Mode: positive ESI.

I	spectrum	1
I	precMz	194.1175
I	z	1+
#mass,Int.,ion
194.1177,100,C11H16NO2+ precursor
135.0441,51,C8H7O2+
107.0492,2,
58.0657,16,C3H8N+
//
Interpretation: Likely formula C11H16NO2 ([M]+, ion C11H16NO2+). tR 3 s.
Chance of each structure for C11H16NO2 [M]+: (4-carboxyphenyl)methyl-trimethylazanium, C[N+](C)(C)Cc1ccc(C(=O)O)cc1, p=52%; (3-carboxyphenyl)methyl-trimethylazanium, C[N+](C)(C)Cc1cccc(C(=O)O)c1, p=6%; something else, p=42%

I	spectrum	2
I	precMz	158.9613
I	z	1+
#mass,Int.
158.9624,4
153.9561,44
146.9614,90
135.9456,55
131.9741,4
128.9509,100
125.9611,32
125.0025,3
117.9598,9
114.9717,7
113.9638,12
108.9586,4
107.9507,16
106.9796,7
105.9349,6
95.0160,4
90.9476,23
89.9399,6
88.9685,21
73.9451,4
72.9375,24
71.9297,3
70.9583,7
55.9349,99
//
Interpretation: Likely inorganic or metal-containing ion. tR 4 s.

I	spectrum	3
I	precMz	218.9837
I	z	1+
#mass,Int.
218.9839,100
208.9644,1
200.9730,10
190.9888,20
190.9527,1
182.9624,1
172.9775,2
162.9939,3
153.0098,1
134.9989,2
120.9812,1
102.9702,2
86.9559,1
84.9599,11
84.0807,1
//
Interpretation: Likely calcium adduct ion: CaC8H5NO4+. tR 14 s.

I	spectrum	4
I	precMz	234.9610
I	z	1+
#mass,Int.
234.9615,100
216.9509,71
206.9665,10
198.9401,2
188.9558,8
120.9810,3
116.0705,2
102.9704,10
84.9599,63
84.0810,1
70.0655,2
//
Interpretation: Likely inorganic or metal-containing ion. tR 14 s.

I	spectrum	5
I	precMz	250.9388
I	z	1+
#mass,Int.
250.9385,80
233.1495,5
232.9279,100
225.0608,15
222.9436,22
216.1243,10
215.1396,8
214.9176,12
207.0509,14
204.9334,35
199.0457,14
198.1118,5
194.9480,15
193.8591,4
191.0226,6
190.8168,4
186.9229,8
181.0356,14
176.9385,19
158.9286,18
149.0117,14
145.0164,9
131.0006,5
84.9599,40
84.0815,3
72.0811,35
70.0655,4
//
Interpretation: Likely inorganic or metal-containing ion. tR 14 s.

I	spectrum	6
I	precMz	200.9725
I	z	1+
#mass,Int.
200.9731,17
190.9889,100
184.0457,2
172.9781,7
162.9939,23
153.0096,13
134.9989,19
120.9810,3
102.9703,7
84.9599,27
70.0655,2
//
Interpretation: Likely calcium adduct ion: CaC8H3NO3+. tR 14 s.

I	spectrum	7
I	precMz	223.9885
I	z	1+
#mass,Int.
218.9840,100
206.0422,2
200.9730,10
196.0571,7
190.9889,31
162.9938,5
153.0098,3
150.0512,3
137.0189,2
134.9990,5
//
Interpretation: Likely metal adduct ion. tR 15 s.

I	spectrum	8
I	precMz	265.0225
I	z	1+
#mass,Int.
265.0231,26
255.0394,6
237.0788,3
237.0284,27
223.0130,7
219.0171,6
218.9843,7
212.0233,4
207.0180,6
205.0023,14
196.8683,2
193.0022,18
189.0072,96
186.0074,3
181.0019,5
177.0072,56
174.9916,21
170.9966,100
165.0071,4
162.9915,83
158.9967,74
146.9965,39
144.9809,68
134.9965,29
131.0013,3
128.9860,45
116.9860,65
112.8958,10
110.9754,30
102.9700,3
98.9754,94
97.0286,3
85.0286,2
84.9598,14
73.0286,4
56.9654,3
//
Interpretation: Likely calcium adduct ion: CaC7H13O8+. tR 15 s.

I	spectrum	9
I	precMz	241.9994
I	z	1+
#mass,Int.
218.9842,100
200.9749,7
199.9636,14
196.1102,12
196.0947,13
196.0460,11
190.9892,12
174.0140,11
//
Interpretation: Likely inorganic or metal-containing ion. tR 16 s.

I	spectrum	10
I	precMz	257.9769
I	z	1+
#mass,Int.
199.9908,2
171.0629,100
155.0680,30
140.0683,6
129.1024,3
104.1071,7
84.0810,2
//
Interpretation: Likely inorganic or metal-containing ion. This scan alone may not settle the call. tR 16 s.

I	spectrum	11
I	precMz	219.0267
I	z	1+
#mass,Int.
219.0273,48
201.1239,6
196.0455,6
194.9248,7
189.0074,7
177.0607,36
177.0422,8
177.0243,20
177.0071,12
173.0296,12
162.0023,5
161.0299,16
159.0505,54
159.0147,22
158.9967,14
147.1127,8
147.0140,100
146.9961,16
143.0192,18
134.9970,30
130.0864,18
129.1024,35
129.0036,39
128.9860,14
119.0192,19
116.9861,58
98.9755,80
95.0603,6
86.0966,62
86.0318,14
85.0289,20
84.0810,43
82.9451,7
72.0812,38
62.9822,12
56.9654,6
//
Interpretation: Fragments with one fitting formula: 85.0289 C4H5O2+. No confident formula. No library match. tR 17 s.

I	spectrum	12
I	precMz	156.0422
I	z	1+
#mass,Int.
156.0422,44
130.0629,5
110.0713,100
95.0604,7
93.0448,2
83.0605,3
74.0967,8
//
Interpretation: No confident formula. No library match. tR 18 s.

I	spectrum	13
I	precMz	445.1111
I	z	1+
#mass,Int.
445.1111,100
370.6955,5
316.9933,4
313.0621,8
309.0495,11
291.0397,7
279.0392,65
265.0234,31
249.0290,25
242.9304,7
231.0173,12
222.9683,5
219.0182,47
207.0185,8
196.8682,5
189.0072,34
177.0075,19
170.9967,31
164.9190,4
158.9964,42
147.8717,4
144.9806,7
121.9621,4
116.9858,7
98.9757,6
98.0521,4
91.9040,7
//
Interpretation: Likely metal adduct ion. tR 18 s.

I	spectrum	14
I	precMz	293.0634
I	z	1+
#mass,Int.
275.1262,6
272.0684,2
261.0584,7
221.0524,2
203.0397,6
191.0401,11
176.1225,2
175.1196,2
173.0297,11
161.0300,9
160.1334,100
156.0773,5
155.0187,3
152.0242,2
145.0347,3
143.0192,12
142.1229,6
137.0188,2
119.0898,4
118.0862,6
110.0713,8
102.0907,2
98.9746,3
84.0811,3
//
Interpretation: Tentative composition C12H14NaO7+. This ion alone may not settle the call. Some main peaks are unassigned, so the spectrum may be mixed. tR 19 s.

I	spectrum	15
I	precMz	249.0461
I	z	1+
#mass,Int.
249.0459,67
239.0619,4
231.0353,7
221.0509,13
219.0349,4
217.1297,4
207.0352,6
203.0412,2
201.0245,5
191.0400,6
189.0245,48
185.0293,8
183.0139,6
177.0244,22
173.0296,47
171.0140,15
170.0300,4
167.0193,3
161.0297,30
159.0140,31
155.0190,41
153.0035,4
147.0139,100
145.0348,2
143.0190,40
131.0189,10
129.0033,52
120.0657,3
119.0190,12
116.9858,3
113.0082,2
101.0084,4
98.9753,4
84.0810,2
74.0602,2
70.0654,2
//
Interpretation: Losses from the precursor: CO to 221.0509, C2H4O2 to 189.0245. No confident formula. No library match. tR 19 s.

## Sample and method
Organism or sample type: Homo sapiens
Mass spectrometer: Q Exactive
Study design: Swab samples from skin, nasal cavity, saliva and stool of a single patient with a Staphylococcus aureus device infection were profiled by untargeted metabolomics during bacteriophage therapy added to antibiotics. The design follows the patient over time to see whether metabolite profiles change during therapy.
This injection: extract: ethanol-water (1:1); clinical group: Staphylococcus aureus device infection; method: C18 reverse phase, positive ESI, Q Exactive; time: day 1; treatment: bacteriophage therapy with antibiotics; material: skin swab
Data set: Bacteriophage
Repository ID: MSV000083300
